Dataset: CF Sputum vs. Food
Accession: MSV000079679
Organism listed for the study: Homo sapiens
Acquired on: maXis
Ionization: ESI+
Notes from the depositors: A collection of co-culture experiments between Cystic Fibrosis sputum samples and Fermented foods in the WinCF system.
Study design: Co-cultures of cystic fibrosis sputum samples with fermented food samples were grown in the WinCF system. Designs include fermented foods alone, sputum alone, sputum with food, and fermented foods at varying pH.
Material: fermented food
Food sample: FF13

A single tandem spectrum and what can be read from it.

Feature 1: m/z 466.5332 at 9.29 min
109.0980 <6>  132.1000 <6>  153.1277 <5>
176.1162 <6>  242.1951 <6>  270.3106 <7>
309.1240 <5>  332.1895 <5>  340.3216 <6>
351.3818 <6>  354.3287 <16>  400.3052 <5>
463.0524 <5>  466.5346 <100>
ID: Best ion formula, uncertain: C32H68N+. A better scan would help confirm this.
